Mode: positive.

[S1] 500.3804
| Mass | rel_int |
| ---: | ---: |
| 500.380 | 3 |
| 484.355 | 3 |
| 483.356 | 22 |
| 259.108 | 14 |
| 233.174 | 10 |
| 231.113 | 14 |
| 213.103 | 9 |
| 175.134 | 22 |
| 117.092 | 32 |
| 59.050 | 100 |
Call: Tentatively PPG (8), CC(O)COC(C)COC(C)COC(C)COC(C)COC(C)COC(C)COC(C)CO (C24H50O9, [M+NH4]+). Class: Organooxygen compounds. Retention 17.0 min.
Annotated peaks: 500.380 C24H54NO9+ precursor | 483.356 C24H51O9+ (loss of NH3) | 175.134 C9H19O3+ | 117.092 C6H13O2+ | 59.050 C3H7O+
Structure candidates for C24H50O9 [M+NH4]+, most likely first: PPG (8), CC(O)COC(C)COC(C)COC(C)COC(C)COC(C)COC(C)COC(C)CO 0.69 | CC(O)COC(C)COC(C)COC(C)COCC(C)OCC(C)OCC(C)OCC(C)O 0.06 | something else 0.25

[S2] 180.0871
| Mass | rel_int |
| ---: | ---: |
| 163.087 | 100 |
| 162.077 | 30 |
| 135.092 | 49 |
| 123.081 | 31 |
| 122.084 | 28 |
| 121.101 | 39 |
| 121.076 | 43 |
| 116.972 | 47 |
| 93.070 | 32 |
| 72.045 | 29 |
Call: C6H14NO5+; most likely C6H13NO5 as [M+H]+. No structure assigned. Some main peaks are unassigned, so the spectrum may be mixed. Retention 17.1 min.

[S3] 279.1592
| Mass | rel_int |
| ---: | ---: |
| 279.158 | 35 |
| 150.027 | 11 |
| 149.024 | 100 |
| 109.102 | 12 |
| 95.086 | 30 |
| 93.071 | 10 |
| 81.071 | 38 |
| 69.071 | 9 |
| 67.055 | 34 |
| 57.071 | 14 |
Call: C16H23O4+; most likely C16H22O4 as [M+H]+. No structure assigned. Retention 17.1 min.
Annotated peaks: 279.158 C16H23O4+ precursor | 149.024 C8H5O3+ (loss of C8H18O) | 109.102 C8H13+ (loss of C8H10O4) | 95.086 C7H11+ (loss of C9H12O4) | 93.071 C7H9+ (loss of C9H14O4) | 81.071 C6H9+ (loss of C10H14O4) | 69.071 C5H9+ | 67.055 C5H7+ | 57.071 C4H9+
Structure candidates for C16H22O4 [M+H]+, most likely first: Dibutyl phthalate, CCCCOC(=O)c1ccccc1C(=O)OCCCC 0.30 | Diisobutyl phthalate, CC(C)COC(=O)c1ccccc1C(=O)OCC(C)C 0.06 | something else 0.64

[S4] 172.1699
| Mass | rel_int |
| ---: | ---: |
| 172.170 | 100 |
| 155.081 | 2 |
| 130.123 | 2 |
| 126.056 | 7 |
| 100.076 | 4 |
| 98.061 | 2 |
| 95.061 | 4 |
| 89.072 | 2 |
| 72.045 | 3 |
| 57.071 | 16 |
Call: Tentatively N,N-Dimethyloctanamide, CCCCCCCC(=O)N(C)C or a related isomer (C10H21NO, [M+H]+). Retention 17.1 min.
Annotated peaks: 172.170 C10H22NO+ precursor | 130.123 C7H16NO+ (loss of C3H6) | 100.076 C5H10NO+ (loss of C5H12) | 72.045 C3H6NO+ (loss of C7H16) | 57.071 C4H9+ (loss of C6H13NO)
Structure candidates for C10H21NO [M+H]+, most likely first: N,N-Dimethyloctanamide, CCCCCCCC(=O)N(C)C 0.38 | something else 0.62

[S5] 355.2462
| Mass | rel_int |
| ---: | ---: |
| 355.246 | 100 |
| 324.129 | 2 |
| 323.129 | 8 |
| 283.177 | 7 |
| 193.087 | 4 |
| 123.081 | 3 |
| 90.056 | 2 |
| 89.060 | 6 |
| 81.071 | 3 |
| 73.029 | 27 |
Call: Low-mass fragments fit 123.081 C8H11O+, 90.056 C3H8NO2+, 89.060 C4H9O2+, 81.071 C6H9+, 73.029 C3H5O2+. No formula scored well. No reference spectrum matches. Retention 17.1 min.

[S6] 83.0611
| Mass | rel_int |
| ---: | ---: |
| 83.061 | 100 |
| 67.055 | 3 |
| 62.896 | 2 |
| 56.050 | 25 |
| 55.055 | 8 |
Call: Ion formula probably C4H7N2+. Retention 17.1 min.
Annotated peaks: 83.061 C4H7N2+ precursor | 56.050 C3H6N+ (loss of HCN)
Structure candidates for C4H6N2 [M+H]+, most likely first: Fomepizole, Cc1cn[nH]c1 0.09 | 4-methylimidazole, Cc1cnc[nH]1 0.07 | 1-Methylimidazole, Cn1ccnc1 0.05 | 2-Methylimidazole, Cc1ncc[nH]1 0.04 | something else 0.75

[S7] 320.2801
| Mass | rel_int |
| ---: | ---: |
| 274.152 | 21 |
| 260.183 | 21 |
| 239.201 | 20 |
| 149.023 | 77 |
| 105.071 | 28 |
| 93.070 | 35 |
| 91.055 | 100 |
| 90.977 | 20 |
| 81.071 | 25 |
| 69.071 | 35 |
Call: Ion formula probably C17H38NO4+. Retention 17.1 min.
Annotated peaks: 105.071 C8H9+ | 93.070 C7H9+ | 91.055 C7H7+ | 81.071 C6H9+ | 69.071 C5H9+

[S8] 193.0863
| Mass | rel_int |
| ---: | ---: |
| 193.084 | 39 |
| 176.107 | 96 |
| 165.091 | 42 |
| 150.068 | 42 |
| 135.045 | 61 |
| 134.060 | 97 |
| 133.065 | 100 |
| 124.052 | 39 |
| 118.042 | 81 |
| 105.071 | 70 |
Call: C11H13O3+; most likely C11H12O3 as [M+H]+. No structure assigned. Retention 17.1 min.
Annotated peaks: 165.091 C10H13O2+ (loss of CO) | 150.068 C9H10O2+• | 135.045 C8H7O2+ (loss of C3H6O) | 133.065 C9H9O+ (loss of C2H4O2) | 124.052 C7H8O2+• | 118.042 C8H6O+• | 105.071 C8H9+ (loss of C3H4O3)

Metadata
Species: Cyrtopodium glutiniferum
Mass spectrometer: Q Exactive Plus
Preparation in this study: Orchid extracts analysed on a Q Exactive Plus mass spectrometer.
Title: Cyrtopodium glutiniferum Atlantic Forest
